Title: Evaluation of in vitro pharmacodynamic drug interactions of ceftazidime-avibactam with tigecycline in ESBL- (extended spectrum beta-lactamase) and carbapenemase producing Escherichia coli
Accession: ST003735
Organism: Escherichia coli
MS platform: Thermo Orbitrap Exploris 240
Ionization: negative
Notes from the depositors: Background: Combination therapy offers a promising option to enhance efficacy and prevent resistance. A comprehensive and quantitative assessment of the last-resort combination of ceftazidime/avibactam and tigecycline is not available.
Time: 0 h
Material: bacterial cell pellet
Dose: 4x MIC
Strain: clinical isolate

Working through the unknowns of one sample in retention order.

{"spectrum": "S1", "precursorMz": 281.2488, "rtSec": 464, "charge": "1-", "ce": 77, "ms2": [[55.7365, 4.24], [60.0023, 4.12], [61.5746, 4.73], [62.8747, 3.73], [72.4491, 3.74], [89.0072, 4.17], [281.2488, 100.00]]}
Composition C18H33O2-; not identified further. A better scan would help confirm this.

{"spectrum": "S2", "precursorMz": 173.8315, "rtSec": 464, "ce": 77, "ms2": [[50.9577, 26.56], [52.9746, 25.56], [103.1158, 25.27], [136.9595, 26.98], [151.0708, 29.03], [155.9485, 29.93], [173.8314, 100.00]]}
Reads as inorganic or metal-containing ion. (p = 0.65)

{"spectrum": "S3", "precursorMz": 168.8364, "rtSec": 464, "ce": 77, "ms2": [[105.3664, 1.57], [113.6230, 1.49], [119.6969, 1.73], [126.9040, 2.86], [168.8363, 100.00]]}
Reads as inorganic or metal-containing ion. A better scan would help confirm this. (p = 0.78)

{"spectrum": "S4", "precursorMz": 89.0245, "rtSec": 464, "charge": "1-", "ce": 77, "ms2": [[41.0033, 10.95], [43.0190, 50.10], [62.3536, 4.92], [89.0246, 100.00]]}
Composition C3H5O3-; not identified further. (p = 1.00).
Peak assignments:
  41.0033 C2HO- loss of CH4O2
  43.0190 C2H3O- loss of CH2O2
  89.0246 C3H5O3- precursor

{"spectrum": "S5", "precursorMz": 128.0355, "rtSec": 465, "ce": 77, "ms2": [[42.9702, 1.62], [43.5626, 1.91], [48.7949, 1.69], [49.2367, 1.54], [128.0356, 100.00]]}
Tentative composition C5H6NO3-. A better scan would help confirm this.

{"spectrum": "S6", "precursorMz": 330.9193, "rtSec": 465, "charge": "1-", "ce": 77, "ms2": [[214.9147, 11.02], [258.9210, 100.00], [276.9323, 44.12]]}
Reads as inorganic or metal-containing ion. (p = 0.80)

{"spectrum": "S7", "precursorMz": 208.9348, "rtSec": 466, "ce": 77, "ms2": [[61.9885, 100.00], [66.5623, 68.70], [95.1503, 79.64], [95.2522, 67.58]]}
Tentative composition C5H3Cl2N2OS-. A better scan would help confirm this. Much of the strong signal is not assigned to this ion.

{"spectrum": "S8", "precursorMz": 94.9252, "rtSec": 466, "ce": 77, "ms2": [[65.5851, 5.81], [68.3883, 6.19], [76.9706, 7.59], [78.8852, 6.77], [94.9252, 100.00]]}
Reads as inorganic or metal-containing ion. A better scan would help confirm this. (p = 0.78)

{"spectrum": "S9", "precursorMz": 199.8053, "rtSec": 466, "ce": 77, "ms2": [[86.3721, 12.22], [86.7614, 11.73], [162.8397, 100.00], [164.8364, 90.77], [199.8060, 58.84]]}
Reads as inorganic or metal-containing ion. A better scan would help confirm this. (p = 0.78)

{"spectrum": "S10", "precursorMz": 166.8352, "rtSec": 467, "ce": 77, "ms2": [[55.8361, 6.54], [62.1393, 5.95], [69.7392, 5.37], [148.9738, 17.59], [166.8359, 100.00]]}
Reads as inorganic or metal-containing ion. A better scan would help confirm this. (p = 0.78)

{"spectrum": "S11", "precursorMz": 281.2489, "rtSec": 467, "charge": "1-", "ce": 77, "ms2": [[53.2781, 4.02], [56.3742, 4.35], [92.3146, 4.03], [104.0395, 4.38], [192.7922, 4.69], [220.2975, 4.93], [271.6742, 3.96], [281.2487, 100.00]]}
Composition C18H33O2-; not identified further. A better scan would help confirm this.

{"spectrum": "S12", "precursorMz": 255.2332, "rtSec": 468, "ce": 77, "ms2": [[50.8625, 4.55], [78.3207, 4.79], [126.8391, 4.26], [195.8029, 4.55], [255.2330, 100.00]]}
Tentative composition C16H31O2-. A better scan would help confirm this.

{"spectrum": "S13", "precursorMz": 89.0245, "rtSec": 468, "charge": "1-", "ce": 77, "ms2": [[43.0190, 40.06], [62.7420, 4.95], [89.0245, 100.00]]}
Composition C3H5O3-; not identified further. A better scan would help confirm this. (p = 0.98).
Peak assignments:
  43.0190 C2H3O- loss of CH2O2
  89.0245 C3H5O3- precursor

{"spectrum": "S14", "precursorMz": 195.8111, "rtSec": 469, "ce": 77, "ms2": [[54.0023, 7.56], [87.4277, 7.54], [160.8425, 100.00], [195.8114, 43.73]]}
Reads as inorganic or metal-containing ion. A better scan would help confirm this. (p = 0.75)

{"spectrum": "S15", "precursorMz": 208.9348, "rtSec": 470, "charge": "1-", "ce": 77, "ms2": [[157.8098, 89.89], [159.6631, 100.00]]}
Reads as inorganic or metal-containing ion. A better scan would help confirm this. (p = 0.74)

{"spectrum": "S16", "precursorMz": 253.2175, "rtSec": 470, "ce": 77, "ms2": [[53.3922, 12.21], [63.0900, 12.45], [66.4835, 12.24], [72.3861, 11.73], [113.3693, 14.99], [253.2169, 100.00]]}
Composition C16H29O2-; not identified further. A better scan would help confirm this. The spectrum may be mixed.

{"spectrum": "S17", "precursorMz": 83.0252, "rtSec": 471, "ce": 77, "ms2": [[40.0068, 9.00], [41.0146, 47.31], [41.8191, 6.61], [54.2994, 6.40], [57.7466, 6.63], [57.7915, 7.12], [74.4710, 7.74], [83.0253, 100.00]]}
Likely formula C3H4N2O ([M-H]-, ion C3H3N2O-). (p = 0.98).
Ranked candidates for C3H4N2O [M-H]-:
  N-cyanoacetamide, CC(=O)NC#N, p=0.45
  none of these, p=0.55

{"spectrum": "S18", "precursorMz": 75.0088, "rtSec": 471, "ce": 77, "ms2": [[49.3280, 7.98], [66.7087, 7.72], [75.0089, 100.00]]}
Composition C2H3O3-; not identified further. A better scan would help confirm this.

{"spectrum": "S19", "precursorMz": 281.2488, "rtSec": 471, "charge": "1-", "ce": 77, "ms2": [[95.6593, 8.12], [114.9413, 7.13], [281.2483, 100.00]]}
Composition C18H33O2-; not identified further. A better scan would help confirm this.

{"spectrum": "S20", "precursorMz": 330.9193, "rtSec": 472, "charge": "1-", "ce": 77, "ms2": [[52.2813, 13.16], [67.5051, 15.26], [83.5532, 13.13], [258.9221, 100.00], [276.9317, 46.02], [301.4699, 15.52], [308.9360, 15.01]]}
Reads as inorganic or metal-containing ion. A better scan would help confirm this. (p = 0.78)

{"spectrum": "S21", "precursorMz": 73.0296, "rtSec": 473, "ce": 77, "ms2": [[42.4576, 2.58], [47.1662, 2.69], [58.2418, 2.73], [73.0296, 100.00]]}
Tentative composition C3H5O2-. A better scan would help confirm this.

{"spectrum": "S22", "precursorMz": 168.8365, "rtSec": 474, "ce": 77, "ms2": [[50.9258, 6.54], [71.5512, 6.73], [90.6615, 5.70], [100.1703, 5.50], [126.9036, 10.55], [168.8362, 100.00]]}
Reads as inorganic or metal-containing ion. A better scan would help confirm this. (p = 0.76)

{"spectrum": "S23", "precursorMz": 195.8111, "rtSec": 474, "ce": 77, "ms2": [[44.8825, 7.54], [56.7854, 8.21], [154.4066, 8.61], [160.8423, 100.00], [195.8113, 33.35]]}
Reads as inorganic or metal-containing ion. A better scan would help confirm this. (p = 0.73)

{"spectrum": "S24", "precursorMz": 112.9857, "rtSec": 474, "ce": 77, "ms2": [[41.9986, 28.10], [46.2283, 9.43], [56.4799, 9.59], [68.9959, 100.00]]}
[M-H]- of C2HF3O2; best candidate, uncertain: Trifluoroacetic acid, O=C(O)C(F)(F)F. Likely class: Carboxylic acids and derivatives. (p = 0.64).
Ranked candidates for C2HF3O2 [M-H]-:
  Trifluoroacetic acid, O=C(O)C(F)(F)F, p=0.64
  none of these, p=0.36
Peak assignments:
  68.9959 CF3- loss of CO2

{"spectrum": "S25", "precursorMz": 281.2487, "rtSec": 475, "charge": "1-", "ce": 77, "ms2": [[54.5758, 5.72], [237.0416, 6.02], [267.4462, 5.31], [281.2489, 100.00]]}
Composition C18H33O2-; not identified further. A better scan would help confirm this.

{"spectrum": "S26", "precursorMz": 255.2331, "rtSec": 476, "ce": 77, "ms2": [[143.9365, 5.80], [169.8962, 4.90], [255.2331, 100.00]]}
Tentative composition C16H31O2-. A better scan would help confirm this.

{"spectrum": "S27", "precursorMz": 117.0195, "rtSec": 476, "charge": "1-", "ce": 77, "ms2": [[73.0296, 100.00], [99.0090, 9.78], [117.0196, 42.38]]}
[M-H]- of C4H6O4; a weak lead is Succinic acid, O=C(O)CCC(=O)O or something close to it. (p = 0.62).
Ranked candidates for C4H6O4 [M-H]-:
  Succinic acid, O=C(O)CCC(=O)O, p=0.47
  none of these, p=0.53
Peak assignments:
  73.0296 C3H5O2- loss of CO2
  99.0090 C4H3O3- loss of H2O
  117.0196 C4H5O4- precursor

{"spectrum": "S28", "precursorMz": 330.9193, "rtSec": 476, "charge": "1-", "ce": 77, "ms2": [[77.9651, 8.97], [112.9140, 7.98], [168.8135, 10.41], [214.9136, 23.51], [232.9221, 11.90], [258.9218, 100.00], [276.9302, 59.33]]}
Reads as inorganic or metal-containing ion. (p = 0.80)

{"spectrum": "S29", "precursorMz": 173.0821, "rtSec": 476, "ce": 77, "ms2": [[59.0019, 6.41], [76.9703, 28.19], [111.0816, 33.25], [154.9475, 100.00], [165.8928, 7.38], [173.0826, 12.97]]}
Likely formula C8H14O4 ([M-H]-, ion C8H13O4-). The spectrum may be mixed.

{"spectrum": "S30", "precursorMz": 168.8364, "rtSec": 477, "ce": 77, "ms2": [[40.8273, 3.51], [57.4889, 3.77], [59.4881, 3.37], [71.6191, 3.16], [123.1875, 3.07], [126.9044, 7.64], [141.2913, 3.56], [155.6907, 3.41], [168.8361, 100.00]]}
Reads as inorganic or metal-containing ion. A better scan would help confirm this. (p = 0.75)

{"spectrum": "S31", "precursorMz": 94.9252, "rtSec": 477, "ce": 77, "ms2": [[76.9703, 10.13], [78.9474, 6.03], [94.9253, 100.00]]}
Reads as inorganic or metal-containing ion. A better scan would help confirm this. (p = 0.78)

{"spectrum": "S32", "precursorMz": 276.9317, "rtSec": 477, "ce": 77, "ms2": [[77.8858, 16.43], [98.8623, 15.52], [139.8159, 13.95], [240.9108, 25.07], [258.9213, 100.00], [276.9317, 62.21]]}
Reads as inorganic or metal-containing ion. (p = 0.65)

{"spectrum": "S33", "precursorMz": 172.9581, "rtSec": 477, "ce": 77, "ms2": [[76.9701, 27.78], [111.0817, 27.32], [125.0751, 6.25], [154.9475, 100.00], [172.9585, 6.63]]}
Reads as inorganic or metal-containing ion. (p = 0.80) The spectrum may be mixed.

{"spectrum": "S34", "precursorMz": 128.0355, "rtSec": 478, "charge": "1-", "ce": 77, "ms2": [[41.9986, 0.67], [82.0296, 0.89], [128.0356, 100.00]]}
Composition C5H6NO3-; not identified further. (p = 0.99).
Peak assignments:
  41.9986 CNO- loss of C4H6O2
  82.0296 C4H4NO- loss of CH2O2
  128.0356 C5H6NO3- precursor
